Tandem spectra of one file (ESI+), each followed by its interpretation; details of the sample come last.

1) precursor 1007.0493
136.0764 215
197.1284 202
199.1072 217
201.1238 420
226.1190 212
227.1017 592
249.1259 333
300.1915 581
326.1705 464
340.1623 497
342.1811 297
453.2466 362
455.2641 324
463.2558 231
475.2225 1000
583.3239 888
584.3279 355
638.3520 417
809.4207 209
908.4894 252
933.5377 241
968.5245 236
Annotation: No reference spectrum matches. No formula scored well. It comes off at 326 s.

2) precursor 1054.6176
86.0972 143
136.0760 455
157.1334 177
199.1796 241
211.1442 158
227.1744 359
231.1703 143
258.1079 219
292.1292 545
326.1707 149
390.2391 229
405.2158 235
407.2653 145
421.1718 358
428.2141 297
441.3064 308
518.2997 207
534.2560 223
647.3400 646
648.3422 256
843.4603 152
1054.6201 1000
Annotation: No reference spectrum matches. No formula scored well. Fragments with one fitting formula: 157.1334 C8H17N2O+. It comes off at 303 s.

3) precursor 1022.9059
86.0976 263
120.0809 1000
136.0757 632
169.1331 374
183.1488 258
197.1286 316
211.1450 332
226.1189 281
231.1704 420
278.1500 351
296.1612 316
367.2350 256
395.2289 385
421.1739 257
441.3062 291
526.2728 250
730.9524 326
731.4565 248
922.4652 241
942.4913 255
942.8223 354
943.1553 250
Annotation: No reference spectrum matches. No formula scored well. It comes off at 317 s.

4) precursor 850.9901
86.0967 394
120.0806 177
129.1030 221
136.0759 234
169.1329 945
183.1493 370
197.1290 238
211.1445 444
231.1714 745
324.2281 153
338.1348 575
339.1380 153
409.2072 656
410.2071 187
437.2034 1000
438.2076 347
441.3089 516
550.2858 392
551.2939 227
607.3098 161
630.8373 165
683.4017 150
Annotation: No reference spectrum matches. No formula scored well. Fragments with one fitting formula: 86.0967 C5H12N+. Commonly read as 86.0967 (leucine or isoleucine immonium), though other structures fit. It comes off at 308 s.

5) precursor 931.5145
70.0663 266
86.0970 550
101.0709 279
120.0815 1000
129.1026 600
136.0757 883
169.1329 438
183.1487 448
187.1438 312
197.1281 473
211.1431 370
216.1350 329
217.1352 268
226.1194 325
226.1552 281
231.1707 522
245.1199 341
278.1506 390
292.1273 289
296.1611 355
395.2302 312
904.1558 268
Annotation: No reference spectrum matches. No formula scored well. Fragments with one fitting formula: 101.0709 C4H9N2O+, 86.0970 C5H12N+. Commonly read as 86.0970 (leucine or isoleucine immonium), though other structures fit. It comes off at 320 s.

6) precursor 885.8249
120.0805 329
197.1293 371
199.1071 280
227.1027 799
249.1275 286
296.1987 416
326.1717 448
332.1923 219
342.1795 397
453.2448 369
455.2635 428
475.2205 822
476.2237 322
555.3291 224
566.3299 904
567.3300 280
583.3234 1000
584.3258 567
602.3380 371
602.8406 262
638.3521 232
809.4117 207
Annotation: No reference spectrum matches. No formula scored well. It comes off at 310 s.

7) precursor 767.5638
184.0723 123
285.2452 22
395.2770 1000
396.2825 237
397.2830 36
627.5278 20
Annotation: Best ion formula, uncertain: C42H80NaO10+. A better scan would help confirm this. It comes off at 537 s.
Peak assignments: 184.0723 C9H12O4+•; 395.2770 C21H40NaO5+

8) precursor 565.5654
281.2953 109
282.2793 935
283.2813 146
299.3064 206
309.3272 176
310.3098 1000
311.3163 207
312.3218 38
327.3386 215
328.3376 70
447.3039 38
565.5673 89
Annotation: Tentatively N-[2-(hexadecanoylamino)ethyl]octadecanamide, CCCCCCCCCCCCCCCCCC(=O)NCCNC(=O)CCCCCCCCCCCCCCC or a related isomer (C36H72N2O2, [M+H]+). Likely class: Fatty Acyls. It comes off at 551 s.
Peak assignments: 281.2953 C18H37N2+; 282.2793 C18H36NO+; 299.3064 C18H39N2O+; 309.3272 C20H41N2+; 310.3098 C20H40NO+; 565.5673 C36H73N2O2+ (precursor)
Chance of each structure for C36H72N2O2 [M+H]+: N-[2-(hexadecanoylamino)ethyl]octadecanamide, CCCCCCCCCCCCCCCCCC(=O)NCCNC(=O)CCCCCCCCCCCCCCC: 0.43; not listed: 0.57

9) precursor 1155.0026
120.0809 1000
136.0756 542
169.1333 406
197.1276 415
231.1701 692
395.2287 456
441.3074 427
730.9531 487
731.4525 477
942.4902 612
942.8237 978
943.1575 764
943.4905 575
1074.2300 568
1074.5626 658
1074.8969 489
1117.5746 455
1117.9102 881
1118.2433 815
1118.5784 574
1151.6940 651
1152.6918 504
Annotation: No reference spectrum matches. No formula scored well. Fragments with one fitting formula: 169.1333 C9H17N2O+. It comes off at 318 s.

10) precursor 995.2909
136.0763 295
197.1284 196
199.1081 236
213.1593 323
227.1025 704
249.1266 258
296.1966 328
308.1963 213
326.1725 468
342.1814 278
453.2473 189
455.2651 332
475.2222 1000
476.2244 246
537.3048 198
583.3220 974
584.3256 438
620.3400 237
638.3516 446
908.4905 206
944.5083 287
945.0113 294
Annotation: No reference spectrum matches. No formula scored well. It comes off at 313 s.

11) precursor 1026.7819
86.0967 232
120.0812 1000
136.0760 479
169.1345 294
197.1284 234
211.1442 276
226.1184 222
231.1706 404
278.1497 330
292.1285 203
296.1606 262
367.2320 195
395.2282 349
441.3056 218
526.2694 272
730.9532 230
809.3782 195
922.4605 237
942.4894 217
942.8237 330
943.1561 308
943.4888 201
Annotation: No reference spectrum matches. No formula scored well. Fragments with one fitting formula: 86.0967 C5H12N+. Commonly read as 86.0967 (leucine or isoleucine immonium), though other structures fit. It comes off at 318 s.

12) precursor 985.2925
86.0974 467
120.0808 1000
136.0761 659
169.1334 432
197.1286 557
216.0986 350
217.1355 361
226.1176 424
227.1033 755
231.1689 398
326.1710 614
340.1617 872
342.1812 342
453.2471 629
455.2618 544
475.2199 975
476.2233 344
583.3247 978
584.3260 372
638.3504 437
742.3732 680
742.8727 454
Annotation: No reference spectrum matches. No formula scored well. Fragments with one fitting formula: 169.1334 C9H17N2O+. It comes off at 326 s.

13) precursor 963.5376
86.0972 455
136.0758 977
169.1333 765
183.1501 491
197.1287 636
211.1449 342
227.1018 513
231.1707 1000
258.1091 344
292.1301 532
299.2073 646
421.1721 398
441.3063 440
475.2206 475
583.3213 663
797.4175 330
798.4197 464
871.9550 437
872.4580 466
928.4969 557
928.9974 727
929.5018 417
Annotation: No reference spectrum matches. No formula scored well. Neutral losses: H2O + NH3 to 928.4969. It comes off at 310 s.

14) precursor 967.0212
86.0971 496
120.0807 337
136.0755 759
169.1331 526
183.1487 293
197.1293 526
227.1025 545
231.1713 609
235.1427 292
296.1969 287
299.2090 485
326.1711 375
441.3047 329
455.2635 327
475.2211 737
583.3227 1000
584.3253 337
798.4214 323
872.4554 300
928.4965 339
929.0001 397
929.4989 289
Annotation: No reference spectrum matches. No formula scored well. Fragments with one fitting formula: 86.0971 C5H12N+. Commonly read as 86.0971 (leucine or isoleucine immonium), though other structures fit. It comes off at 310 s.

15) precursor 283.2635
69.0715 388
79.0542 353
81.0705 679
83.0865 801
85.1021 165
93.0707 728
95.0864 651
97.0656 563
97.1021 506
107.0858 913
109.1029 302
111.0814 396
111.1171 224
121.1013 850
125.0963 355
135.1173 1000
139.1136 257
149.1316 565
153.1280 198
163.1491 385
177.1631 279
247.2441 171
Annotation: Composition C18H35O2+; not identified further. A better scan would help confirm this. It comes off at 460 s.
Peak assignments: 79.0542 C6H7+; 81.0705 C6H9+; 83.0865 C6H11+; 85.1021 C6H13+; 93.0707 C7H9+; 95.0864 C7H11+; 97.0656 C6H9O+; 97.1021 C7H13+; 107.0858 C8H11+; 111.0814 C7H11O+; 111.1171 C8H15+; 121.1013 C9H13+; 125.0963 C8H13O+; 135.1173 C10H15+; 149.1316 C11H17+; 153.1280 C10H17O+

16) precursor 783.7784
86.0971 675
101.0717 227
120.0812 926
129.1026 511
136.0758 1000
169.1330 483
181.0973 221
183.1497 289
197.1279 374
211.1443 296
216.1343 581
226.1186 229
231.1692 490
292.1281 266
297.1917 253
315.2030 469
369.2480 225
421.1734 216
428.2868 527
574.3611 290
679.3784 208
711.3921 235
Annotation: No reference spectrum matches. No formula scored well. It comes off at 303 s.

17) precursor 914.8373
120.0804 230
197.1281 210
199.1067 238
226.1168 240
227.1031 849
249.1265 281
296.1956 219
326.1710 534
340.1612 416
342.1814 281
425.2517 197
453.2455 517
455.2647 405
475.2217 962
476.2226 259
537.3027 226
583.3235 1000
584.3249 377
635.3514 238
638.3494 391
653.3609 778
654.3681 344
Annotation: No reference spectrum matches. No formula scored well. It comes off at 308 s.

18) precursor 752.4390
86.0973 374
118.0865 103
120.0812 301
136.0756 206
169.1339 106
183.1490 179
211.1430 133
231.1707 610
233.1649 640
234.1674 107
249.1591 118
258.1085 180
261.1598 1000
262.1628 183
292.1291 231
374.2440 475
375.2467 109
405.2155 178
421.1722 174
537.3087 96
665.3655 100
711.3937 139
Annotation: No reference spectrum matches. No formula scored well. Fragments with one fitting formula: 169.1339 C9H17N2O+, 118.0865 C5H12NO2+. It comes off at 315 s.

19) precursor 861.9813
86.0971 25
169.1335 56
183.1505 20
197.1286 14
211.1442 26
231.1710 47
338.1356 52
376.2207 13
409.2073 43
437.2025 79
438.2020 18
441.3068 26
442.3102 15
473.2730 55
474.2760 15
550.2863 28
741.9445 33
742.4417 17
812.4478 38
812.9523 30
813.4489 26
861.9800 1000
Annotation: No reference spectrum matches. No formula scored well. Fragments with one fitting formula: 169.1335 C9H17N2O+, 86.0971 C5H12N+. Commonly read as 86.0971 (leucine or isoleucine immonium), though other structures fit. It comes off at 306 s.

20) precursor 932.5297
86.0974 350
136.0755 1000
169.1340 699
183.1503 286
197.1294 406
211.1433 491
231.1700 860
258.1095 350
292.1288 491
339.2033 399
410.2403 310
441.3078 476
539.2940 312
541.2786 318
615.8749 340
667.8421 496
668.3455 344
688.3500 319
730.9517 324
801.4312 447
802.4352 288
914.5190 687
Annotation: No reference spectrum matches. No formula scored well. Neutral losses: H2O to 914.5190. Fragments with one fitting formula: 169.1340 C9H17N2O+. It comes off at 328 s.

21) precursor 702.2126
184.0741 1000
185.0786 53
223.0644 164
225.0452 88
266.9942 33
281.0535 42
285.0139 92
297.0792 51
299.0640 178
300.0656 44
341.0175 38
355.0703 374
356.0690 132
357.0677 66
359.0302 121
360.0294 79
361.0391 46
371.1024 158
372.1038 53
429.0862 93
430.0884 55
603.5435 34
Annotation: Likely siloxane background ion. It comes off at 600 s.

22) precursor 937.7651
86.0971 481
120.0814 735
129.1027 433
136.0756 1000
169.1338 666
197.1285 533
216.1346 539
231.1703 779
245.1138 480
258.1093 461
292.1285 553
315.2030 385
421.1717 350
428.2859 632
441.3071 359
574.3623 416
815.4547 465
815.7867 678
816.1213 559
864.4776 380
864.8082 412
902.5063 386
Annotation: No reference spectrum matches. No formula scored well. Fragments with one fitting formula: 169.1338 C9H17N2O+. It comes off at 306 s.

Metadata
Source given for the study: food metagenome
MS platform: maXis
Study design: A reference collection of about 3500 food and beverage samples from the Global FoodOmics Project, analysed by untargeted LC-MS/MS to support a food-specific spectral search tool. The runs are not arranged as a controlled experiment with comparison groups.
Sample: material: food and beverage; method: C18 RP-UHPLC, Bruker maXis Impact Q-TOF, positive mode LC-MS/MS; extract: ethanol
Data set: Global Foodomics dataset 3500
